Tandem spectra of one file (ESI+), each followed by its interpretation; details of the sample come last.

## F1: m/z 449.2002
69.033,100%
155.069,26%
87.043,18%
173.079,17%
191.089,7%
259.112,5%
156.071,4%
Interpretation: Peaks explained: 155.069 C8H11O3+, 87.043 C4H7O2+, 69.033 C4H5O+. Likely CC(O)CC(=O)OC(C)CC(=O)OC(C)CC(=O)OC(C)CC(=O)OC(C)CC(=O)O (C20H32O11, [M+H]+). Class: Carboxylic acids and derivatives. (p = 0.76). Elutes at 102 s.
Possible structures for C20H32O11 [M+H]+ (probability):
76% CC(O)CC(=O)OC(C)CC(=O)OC(C)CC(=O)OC(C)CC(=O)OC(C)CC(=O)O
24% none of these

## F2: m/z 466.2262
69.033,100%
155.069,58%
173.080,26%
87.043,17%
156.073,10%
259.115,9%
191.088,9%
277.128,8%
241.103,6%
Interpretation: [M+NH4]+ of C20H32O11; best candidate, uncertain: CC(O)CC(=O)OC(C)CC(=O)OC(C)CC(=O)OC(C)CC(=O)OC(C)CC(=O)O. Class: Carboxylic acids and derivatives. (p = 0.67). Elutes at 102 s.
Possible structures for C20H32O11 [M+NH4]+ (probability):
67% CC(O)CC(=O)OC(C)CC(=O)OC(C)CC(=O)OC(C)CC(=O)OC(C)CC(=O)O
33% none of these

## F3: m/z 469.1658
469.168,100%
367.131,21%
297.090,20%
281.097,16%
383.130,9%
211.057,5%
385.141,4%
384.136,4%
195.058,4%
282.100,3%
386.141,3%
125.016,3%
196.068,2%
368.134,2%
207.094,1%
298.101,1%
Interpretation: Assigned ions: 367.131 C16H24NaO8+, 281.097 C12H18NaO6+, 211.057 C8H12NaO5+. Ion formula probably C20H30NaO11+. (p = 0.62). Elutes at 108 s.

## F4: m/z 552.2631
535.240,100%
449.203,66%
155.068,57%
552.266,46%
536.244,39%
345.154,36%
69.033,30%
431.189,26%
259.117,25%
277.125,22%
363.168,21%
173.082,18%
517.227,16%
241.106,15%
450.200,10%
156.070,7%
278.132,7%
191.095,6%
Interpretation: Losses from the precursor: NH3 to 535.240, H2O + NH3 to 517.227. Main product ions: 535.240 C24H39O13+, 449.203 C20H33O11+. Likely CC(O)CC(=O)OC(C)CC(=O)OC(C)CC(=O)OC(C)CC(=O)OC(C)CC(=O)OC(C)CC(=O)O (C24H38O13, [M+NH4]+). Class: Carboxylic acids and derivatives. (p = 0.73). Elutes at 110 s.
Possible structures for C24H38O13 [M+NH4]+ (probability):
73% CC(O)CC(=O)OC(C)CC(=O)OC(C)CC(=O)OC(C)CC(=O)OC(C)CC(=O)OC(C)CC(=O)O
27% none of these

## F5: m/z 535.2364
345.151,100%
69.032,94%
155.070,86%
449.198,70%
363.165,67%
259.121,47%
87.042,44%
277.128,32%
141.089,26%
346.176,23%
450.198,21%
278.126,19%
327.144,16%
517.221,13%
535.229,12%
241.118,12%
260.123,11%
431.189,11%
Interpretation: Peaks explained: 345.151 C16H25O8+, 69.032 C4H5O+. [M+H]+ of C24H38O13; best candidate, uncertain: CC(O)CC(=O)OC(C)CC(=O)OC(C)CC(=O)OC(C)CC(=O)OC(C)CC(=O)OC(C)CC(=O)O. Class: Carboxylic acids and derivatives. (p = 0.62). Elutes at 110 s.
Possible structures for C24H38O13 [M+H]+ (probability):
62% CC(O)CC(=O)OC(C)CC(=O)OC(C)CC(=O)OC(C)CC(=O)OC(C)CC(=O)OC(C)CC(=O)O
38% none of these

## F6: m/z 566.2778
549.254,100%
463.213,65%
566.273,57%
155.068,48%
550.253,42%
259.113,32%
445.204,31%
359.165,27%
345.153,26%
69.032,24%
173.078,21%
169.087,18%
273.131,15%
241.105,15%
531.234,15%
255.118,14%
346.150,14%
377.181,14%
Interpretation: Losses from the precursor: NH3 to 549.254. Likely formula C25H40O13 ([M+NH4]+, ion C25H44NO13+). Class: Carboxylic acids and derivatives. A better scan would help confirm this. (p = 0.92). Elutes at 115 s.
Possible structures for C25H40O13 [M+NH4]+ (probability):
18% COC(=O)CC(C)OC(=O)CC(C)OC(=O)CC(C)OC(=O)CC(C)OC(=O)CC(C)OC(=O)CC(C)O (in silico)
82% none of these

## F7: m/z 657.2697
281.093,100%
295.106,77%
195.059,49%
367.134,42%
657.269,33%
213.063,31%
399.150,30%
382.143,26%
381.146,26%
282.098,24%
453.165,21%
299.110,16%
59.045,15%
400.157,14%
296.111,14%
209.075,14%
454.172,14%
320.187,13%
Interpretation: Likely formula C29H46O15 ([M+Na]+, ion C29H46NaO15+). Class: Carboxylic acids and derivatives. Another ion of the same compound would help confirm this. (p = 0.77). Elutes at 121 s.

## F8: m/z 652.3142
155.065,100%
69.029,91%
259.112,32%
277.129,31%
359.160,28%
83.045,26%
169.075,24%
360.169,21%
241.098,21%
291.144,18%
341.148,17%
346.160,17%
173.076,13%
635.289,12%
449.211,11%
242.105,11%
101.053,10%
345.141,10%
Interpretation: Losses from the precursor: NH3 to 635.289. Ion formula probably C29H50NO15+. A better scan would help confirm this. Some main peaks are unassigned, so the spectrum may be mixed. Elutes at 122 s.

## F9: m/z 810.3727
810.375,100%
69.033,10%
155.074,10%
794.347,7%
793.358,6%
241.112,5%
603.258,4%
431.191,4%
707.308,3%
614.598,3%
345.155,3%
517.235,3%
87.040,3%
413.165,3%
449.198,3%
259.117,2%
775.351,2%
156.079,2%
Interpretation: Ion formula probably C36H60NO19+. A better scan would help confirm this. (p = 0.90). Elutes at 128 s.

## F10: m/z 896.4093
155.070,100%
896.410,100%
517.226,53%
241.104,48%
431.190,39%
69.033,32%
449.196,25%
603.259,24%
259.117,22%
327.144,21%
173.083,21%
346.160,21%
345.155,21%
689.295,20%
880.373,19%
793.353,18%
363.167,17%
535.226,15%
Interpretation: Composition C40H66NO21+; not identified further. A better scan would help confirm this. (p = 0.90). Elutes at 133 s.

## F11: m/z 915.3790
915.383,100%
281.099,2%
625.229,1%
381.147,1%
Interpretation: Likely formula C41H64O21 ([M+Na]+, ion C41H64NaO21+). A better scan would help confirm this. (p = 0.82). Elutes at 135 s.

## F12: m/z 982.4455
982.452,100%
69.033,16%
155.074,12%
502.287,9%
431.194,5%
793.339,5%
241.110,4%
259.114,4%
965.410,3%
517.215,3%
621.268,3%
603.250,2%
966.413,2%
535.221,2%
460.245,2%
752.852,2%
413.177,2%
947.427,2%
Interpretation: Ion formula probably C44H72NO23+. A better scan would help confirm this. (p = 0.90). Elutes at 137 s.

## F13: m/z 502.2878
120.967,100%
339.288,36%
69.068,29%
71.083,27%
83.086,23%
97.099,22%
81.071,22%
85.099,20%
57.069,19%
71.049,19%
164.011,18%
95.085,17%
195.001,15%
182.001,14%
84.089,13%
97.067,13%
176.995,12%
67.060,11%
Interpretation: Likely formula C23H46NO7P ([M+Na]+, ion C23H46NNaO7P+). Class: Glycerophospholipids. A better scan would help confirm this. (p = 0.87). Elutes at 138 s.

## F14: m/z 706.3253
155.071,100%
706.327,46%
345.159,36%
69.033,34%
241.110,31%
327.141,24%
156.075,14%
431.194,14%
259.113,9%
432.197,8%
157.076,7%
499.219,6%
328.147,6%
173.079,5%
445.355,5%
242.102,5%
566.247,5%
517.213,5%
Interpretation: Main product ions: 499.219 C24H35O11+, 431.194 C20H31O10+, 327.141 C16H23O7+, 259.113 C19H15O+, 155.071 C8H11O3+, 69.033 C4H5O+. Ion formula probably C32H52NO16+. (p = 0.85). Elutes at 146 s.

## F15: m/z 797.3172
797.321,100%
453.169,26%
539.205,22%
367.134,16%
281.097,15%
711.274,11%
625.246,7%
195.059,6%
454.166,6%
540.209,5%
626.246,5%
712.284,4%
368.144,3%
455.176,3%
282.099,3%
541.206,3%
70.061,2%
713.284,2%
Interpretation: Likely formula C36H54O18 ([M+Na]+, ion C36H54NaO18+). Class: Carboxylic acids and derivatives. (p = 0.86). Elutes at 149 s.
Possible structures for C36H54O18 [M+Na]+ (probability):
18% CC1CC(=O)OC(C)CC(=O)OC(C)CC(=O)OC(C)CC(=O)OC(C)CC(=O)OC(C)CC(=O)OC(C)CC(=O)OC(C)CC(=O)OC(C)CC(=O)O1 (in silico)
82% none of these

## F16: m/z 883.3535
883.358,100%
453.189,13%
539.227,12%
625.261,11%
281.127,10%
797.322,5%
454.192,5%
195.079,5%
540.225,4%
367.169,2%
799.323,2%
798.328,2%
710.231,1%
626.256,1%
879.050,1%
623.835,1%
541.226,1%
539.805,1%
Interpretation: Likely formula C40H60O20 ([M+Na]+, ion C40H60NaO20+). Class: Carboxylic acids and derivatives. A better scan would help confirm this. (p = 0.82). Elutes at 153 s.
Possible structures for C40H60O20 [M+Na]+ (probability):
13% CC1CC(=O)OC(C)CC(=O)OC(C)CC(=O)OC(C)CC(=O)OC(C)CC(=O)OC(C)CC(=O)OC(C)CC(=O)OC(C)CC(=O)OC(C)CC(=O)OC(C)CC(=O)O1 (in silico)
87% none of these

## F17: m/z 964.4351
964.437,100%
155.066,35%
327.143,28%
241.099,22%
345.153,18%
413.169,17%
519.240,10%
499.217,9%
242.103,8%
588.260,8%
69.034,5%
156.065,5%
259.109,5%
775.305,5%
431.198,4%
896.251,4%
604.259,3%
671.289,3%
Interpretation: Ion formula probably C44H70NO22+. Another ion of the same compound would help confirm this. (p = 0.72). Elutes at 156 s.

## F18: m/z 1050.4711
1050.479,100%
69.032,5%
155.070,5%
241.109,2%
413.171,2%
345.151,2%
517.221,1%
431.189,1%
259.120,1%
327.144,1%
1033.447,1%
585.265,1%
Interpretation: Losses from the precursor: NH3 to 1033.447. Ion formula probably C48H76NO24+. Another ion of the same compound would help confirm this. (p = 0.74). Elutes at 158 s.

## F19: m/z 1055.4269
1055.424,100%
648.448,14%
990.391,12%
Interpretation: Likely formula C48H72O24 ([M+Na]+, ion C48H72NaO24+). Class: Carboxylic acids and derivatives. A better scan would help confirm this. (p = 0.71). Elutes at 159 s.
Possible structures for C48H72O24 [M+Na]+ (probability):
12% CC1CC(=O)OC(C)CC(=O)OC(C)CC(=O)OC(C)CC(=O)OC(C)CC(=O)OC(C)CC(=O)OC(C)CC(=O)OC(C)CC(=O)OC(C)CC(=O)OC(C)CC(=O)OC(C)CC(=O)OC(C)CC(=O)O1 (in silico)
88% none of these

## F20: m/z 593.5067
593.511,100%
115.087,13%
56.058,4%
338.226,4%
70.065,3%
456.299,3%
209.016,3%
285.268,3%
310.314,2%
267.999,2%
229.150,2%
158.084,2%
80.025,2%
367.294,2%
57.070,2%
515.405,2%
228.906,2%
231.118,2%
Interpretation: By mass alone: 115.087 C5H11N2O+, 70.065 C4H8N+, 57.070 C4H9+. Often a marker: 70.065 (proline immonium); isomers are possible. No confident formula. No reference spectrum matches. Elutes at 180 s.

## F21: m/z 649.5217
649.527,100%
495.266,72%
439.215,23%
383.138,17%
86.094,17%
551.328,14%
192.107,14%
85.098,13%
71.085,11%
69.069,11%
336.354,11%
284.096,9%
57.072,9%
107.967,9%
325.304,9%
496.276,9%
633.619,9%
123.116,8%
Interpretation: By mass alone: 71.085 C5H11+, 69.069 C5H9+. No confident formula. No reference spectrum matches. Elutes at 209 s.

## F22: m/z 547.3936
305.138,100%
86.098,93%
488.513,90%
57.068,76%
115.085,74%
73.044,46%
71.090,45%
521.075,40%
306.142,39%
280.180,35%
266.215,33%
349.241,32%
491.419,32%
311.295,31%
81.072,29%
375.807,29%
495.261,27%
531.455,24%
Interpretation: By mass alone: 115.085 C5H11N2O+, 86.098 C5H12N+, 57.068 C4H9+. Often a marker: 86.098 (leucine or isoleucine immonium); isomers are possible. No confident formula. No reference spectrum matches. Elutes at 212 s.

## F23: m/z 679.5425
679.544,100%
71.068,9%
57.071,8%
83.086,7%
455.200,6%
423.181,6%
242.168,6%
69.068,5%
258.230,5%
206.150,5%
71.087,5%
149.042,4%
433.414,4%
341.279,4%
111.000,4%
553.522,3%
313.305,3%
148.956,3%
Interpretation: By mass alone: 83.086 C6H11+, 71.087 C5H11+, 57.071 C4H9+. No confident formula. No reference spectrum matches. Elutes at 234 s.

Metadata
Sample origin: Antarctic bacteria
MS platform: Agilent QTOF
This injection: treatment: sodium nitroprusside (SNP)
Title: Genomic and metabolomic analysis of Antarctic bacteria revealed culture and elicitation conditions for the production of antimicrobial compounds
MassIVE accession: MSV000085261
